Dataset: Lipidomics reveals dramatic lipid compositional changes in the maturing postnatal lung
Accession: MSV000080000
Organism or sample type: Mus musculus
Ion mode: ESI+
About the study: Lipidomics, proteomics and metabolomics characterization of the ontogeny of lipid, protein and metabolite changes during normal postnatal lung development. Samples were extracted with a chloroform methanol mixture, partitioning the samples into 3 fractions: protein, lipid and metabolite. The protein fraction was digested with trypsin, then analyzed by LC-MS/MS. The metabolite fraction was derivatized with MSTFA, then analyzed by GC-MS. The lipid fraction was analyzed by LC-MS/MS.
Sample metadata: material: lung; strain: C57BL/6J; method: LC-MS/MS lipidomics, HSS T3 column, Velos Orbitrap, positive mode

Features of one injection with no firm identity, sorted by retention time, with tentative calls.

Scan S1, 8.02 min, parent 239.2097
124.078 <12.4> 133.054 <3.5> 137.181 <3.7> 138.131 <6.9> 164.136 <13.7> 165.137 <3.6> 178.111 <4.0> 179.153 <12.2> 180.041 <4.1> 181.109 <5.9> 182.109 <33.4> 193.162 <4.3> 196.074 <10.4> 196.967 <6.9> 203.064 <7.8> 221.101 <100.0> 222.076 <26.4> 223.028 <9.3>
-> Composition C14H27N2O+; not identified further. A better scan would help confirm this. Much of the strong signal is not assigned to this ion.

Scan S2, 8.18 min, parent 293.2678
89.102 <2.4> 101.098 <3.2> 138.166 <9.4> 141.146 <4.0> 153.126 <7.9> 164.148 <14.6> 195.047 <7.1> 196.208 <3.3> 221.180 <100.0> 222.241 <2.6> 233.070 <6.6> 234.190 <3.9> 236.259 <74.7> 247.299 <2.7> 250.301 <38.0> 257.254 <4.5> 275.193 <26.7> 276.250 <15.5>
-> Composition C17H33N4+; not identified further. A better scan would help confirm this. Much of the strong signal is not assigned to this ion.

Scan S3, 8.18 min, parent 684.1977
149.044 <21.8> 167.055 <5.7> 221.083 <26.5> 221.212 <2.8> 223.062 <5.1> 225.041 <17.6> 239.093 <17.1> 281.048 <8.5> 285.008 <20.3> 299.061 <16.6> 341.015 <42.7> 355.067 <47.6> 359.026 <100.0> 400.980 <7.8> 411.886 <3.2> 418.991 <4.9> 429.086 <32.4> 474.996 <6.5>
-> Likely siloxane background ion.

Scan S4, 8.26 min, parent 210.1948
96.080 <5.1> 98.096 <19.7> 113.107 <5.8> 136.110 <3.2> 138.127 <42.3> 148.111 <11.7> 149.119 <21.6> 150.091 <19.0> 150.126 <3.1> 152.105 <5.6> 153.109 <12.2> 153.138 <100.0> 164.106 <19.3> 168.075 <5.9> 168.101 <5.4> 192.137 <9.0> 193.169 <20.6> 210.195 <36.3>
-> C12H24N3+; most likely C12H23N3 as [M+H]+. No structure assigned.
Assigned peaks: 210.195 = precursor | 193.169 = C12H21N2+ (loss of NH3) | 153.138 = C9H17N2+ (loss of C3H7N) | 149.119 = C10H15N+• | 138.127 = C9H16N+ (loss of C3H8N2) | 113.107 = C6H13N2+ (loss of C6H11N) | 98.096 = C6H12N+ | 96.080 = C6H10N+

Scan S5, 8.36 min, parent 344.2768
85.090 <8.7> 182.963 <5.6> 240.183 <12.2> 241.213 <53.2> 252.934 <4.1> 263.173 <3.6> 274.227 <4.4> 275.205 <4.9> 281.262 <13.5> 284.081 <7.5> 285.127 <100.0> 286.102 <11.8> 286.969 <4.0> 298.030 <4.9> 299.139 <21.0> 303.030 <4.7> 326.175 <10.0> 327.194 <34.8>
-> Tentative composition C19H38NO4+. Much of the strong signal is not assigned to this ion.

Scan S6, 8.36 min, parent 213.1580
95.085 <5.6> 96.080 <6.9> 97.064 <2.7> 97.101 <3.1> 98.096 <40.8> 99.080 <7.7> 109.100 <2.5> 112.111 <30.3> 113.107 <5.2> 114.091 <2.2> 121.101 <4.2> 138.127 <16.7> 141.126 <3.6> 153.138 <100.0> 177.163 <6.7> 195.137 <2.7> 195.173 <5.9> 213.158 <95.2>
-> C11H21N2O2+; most likely C11H20N2O2 as [M+H]+. No structure assigned.
Assigned peaks: 213.158 = precursor | 153.138 = C9H17N2+ (loss of C2H4O2) | 138.127 = C9H16N+ (loss of C2H5NO2) | 121.101 = C9H13+ (loss of C2H8N2O2) | 113.107 = C6H13N2+ | 112.111 = C7H14N+ | 99.080 = C6H11O+ | 98.096 = C6H12N+ | 96.080 = C6H10N+ | 95.085 = C7H11+

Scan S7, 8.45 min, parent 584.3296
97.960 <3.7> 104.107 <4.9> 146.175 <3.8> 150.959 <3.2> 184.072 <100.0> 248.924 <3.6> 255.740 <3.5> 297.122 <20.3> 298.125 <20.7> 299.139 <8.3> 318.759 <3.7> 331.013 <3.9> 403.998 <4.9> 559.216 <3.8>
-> Tentative composition C30H51NO8P+. Likely class: Glycerophospholipids.
Assigned peaks: 299.139 = C15H24O4P+ | 184.072 = C5H15NO4P+ | 104.107 = C5H14NO+

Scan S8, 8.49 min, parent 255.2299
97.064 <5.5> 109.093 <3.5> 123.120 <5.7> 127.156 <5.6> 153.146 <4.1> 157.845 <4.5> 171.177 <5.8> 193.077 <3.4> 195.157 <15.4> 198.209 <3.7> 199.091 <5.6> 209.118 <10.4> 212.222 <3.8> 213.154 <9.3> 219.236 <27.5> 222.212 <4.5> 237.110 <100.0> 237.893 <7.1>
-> Composition C16H31O2+; not identified further. A better scan would help confirm this. Much of the strong signal is not assigned to this ion.
